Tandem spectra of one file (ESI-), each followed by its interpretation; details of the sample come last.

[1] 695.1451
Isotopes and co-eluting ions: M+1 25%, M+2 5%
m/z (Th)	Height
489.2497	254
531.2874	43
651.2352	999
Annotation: Ion formula C30H31O19-; adduct and structure open. A better scan would help confirm this. Much of the strong signal is not assigned to this ion. RT = 37.6 min CE 35.

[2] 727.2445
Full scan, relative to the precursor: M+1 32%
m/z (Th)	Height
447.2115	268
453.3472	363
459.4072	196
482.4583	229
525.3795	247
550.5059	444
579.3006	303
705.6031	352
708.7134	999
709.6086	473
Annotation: Tentative composition C33H43O18-. A better scan would help confirm this. Much of the strong signal is not assigned to this ion. RT = 37.5 min CE 35.

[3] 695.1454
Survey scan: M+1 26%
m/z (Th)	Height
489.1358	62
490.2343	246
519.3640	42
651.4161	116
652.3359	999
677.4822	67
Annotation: Ion formula C30H31O19-; adduct and structure open. A better scan would help confirm this. Much of the strong signal is not assigned to this ion. RT = 37.8 min CE 35.

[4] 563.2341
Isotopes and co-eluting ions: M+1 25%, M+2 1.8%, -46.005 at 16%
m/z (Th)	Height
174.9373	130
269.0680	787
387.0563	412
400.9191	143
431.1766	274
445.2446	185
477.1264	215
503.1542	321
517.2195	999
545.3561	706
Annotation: Tentative composition C25H39O14-. A better scan would help confirm this. Much of the strong signal is not assigned to this ion. RT = 37.5 min CE 35.

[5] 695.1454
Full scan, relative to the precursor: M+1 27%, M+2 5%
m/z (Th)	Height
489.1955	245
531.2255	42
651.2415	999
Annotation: Ion formula C30H31O19-; adduct and structure open. A better scan would help confirm this. Much of the strong signal is not assigned to this ion. RT = 37.8 min CE 35.

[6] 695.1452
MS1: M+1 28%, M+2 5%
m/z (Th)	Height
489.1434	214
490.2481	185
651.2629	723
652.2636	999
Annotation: Ion formula C30H31O19-; adduct and structure open. A better scan would help confirm this. Much of the strong signal is not assigned to this ion. RT = 37.7 min CE 35.

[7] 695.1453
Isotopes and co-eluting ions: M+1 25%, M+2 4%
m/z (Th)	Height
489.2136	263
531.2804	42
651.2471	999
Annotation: Ion formula C30H31O19-; adduct and structure open. A better scan would help confirm this. Much of the strong signal is not assigned to this ion. RT = 37.7 min CE 35.

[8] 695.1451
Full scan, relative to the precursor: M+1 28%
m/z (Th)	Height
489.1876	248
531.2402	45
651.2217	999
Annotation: Ion formula C30H31O19-; adduct and structure open. A better scan would help confirm this. Much of the strong signal is not assigned to this ion. RT = 37.6 min CE 35.

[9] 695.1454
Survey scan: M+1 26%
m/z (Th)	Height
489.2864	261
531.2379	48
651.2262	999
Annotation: Ion formula C30H31O19-; adduct and structure open. A better scan would help confirm this. Much of the strong signal is not assigned to this ion. RT = 37.8 min CE 35.

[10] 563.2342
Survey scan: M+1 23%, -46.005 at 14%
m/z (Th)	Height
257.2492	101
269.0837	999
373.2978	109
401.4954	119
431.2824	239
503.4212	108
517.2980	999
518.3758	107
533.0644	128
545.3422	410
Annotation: Tentative composition C25H39O14-. A better scan would help confirm this. Much of the strong signal is not assigned to this ion. RT = 37.6 min CE 35.

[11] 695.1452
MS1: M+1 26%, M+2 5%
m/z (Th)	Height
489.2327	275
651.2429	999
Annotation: Ion formula C30H31O19-; adduct and structure open. A better scan would help confirm this. Much of the strong signal is not assigned to this ion. RT = 37.7 min CE 35.

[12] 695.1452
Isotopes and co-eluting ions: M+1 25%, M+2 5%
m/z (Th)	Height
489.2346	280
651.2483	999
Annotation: Ion formula C30H31O19-; adduct and structure open. A better scan would help confirm this. Much of the strong signal is not assigned to this ion. RT = 37.7 min CE 35.

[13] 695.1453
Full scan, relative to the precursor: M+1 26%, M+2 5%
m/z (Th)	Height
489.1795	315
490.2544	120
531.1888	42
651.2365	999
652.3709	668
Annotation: Ion formula C30H31O19-; adduct and structure open. A better scan would help confirm this. Much of the strong signal is not assigned to this ion. RT = 37.8 min CE 35.

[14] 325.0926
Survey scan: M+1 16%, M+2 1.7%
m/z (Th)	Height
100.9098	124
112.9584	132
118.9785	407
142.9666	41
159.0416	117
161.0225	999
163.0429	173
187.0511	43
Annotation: Tentative composition C15H17O8-. Much of the strong signal is not assigned to this ion. RT = 37.5 min CE 35.

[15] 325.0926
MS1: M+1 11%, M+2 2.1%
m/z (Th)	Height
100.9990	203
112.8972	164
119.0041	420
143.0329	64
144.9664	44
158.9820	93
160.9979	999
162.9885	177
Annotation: Tentative composition C15H17O8-. A better scan would help confirm this. Much of the strong signal is not assigned to this ion. RT = 37.4 min CE 35.

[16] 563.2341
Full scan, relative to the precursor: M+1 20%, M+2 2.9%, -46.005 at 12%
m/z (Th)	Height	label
269.0890	999	C9H17O9-
431.2415	215
443.1246	52
517.2375	693
519.0837	43
545.1998	77
Annotation: Tentative composition C25H39O14-. A better scan would help confirm this. RT = 37.6 min CE 35.

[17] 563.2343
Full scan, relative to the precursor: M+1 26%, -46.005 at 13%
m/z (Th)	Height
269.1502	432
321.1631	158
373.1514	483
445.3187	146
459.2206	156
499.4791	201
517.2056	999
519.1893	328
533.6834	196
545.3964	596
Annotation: Tentative composition C25H39O14-. A better scan would help confirm this. Much of the strong signal is not assigned to this ion. RT = 37.5 min CE 35.

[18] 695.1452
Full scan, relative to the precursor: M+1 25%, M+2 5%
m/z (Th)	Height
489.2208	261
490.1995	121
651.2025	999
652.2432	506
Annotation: Ion formula C30H31O19-; adduct and structure open. A better scan would help confirm this. Much of the strong signal is not assigned to this ion. RT = 37.7 min CE 35.

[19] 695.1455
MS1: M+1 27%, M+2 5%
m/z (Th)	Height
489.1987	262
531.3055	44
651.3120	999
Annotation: Ion formula C30H31O19-; adduct and structure open. A better scan would help confirm this. Much of the strong signal is not assigned to this ion. RT = 37.8 min CE 35.

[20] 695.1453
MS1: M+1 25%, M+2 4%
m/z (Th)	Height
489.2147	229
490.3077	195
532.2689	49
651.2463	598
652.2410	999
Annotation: Ion formula C30H31O19-; adduct and structure open. A better scan would help confirm this. Much of the strong signal is not assigned to this ion. RT = 37.7 min CE 35.

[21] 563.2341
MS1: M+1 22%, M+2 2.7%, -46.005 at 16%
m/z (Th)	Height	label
269.1753	999	C15H25O4-
345.3169	48
387.0786	109	C12H19O14-
431.3144	162
475.1649	125
477.1309	75
485.3378	46
503.3464	111
517.1321	465
545.3239	218
Annotation: Tentative composition C25H39O14-. RT = 37.6 min CE 35.

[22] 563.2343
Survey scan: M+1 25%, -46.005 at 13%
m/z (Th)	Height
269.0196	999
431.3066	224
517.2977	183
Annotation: Tentative composition C25H39O14-. A better scan would help confirm this. Much of the strong signal is not assigned to this ion. RT = 37.7 min CE 35.

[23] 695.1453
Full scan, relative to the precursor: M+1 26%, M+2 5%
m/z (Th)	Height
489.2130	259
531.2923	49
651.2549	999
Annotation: Ion formula C30H31O19-; adduct and structure open. A better scan would help confirm this. Much of the strong signal is not assigned to this ion. RT = 37.8 min CE 35.

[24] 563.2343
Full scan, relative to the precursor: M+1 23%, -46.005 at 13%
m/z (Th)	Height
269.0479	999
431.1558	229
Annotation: Tentative composition C25H39O14-. A better scan would help confirm this. RT = 37.7 min CE 35.

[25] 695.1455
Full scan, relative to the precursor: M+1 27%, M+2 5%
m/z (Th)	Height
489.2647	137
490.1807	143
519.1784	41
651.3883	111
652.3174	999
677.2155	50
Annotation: Ion formula C30H31O19-; adduct and structure open. A better scan would help confirm this. Much of the strong signal is not assigned to this ion. RT = 37.8 min CE 35.

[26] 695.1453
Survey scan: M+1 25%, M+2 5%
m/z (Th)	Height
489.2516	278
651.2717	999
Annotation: Ion formula C30H31O19-; adduct and structure open. A better scan would help confirm this. Much of the strong signal is not assigned to this ion. RT = 37.6 min CE 35.

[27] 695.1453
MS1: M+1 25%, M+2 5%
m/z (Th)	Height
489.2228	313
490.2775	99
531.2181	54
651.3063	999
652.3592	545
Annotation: Ion formula C30H31O19-; adduct and structure open. A better scan would help confirm this. Much of the strong signal is not assigned to this ion. RT = 37.6 min CE 35.

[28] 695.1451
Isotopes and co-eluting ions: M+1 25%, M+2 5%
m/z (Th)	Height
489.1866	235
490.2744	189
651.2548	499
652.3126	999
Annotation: Ion formula C30H31O19-; adduct and structure open. A better scan would help confirm this. Much of the strong signal is not assigned to this ion. RT = 37.6 min CE 35.

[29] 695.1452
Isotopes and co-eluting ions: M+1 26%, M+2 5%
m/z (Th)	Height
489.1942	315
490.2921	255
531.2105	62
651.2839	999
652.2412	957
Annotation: Ion formula C30H31O19-; adduct and structure open. A better scan would help confirm this. Much of the strong signal is not assigned to this ion. RT = 37.7 min CE 35.

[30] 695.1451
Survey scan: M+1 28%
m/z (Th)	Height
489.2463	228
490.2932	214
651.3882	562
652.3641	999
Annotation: Ion formula C30H31O19-; adduct and structure open. A better scan would help confirm this. Much of the strong signal is not assigned to this ion. RT = 37.6 min CE 35.

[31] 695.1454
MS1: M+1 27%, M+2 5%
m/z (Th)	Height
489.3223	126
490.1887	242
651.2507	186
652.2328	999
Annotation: Ion formula C30H31O19-; adduct and structure open. A better scan would help confirm this. Much of the strong signal is not assigned to this ion. RT = 37.8 min CE 35.

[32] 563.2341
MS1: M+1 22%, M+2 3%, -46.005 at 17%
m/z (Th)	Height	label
269.1329	999	C21H17-
311.0914	44
431.2736	196
443.1524	57
517.3605	341
527.3416	49
545.2147	97
Annotation: Tentative composition C25H39O14-. A better scan would help confirm this. RT = 37.7 min CE 35.

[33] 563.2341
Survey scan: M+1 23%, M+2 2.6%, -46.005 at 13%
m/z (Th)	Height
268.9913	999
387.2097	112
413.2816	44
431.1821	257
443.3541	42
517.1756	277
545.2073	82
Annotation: Tentative composition C25H39O14-. A better scan would help confirm this. RT = 37.6 min CE 35.

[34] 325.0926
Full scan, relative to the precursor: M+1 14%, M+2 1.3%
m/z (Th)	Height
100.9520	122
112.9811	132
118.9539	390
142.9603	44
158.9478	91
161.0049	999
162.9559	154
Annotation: Tentative composition C15H17O8-. A better scan would help confirm this. Much of the strong signal is not assigned to this ion. RT = 37.5 min CE 35.

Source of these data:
Listed for the study as a whole: Petroselinum crispum, blank sample
Acquired on: LTQ-FT (Thermo Fisher Scientific)
Sample metadata: organism: Petroselinum crispum; tissue: shoot; cultivar: Paramount; treatment: cultivation shelf grown
Project: LC-MS analysis of parsley
Accession: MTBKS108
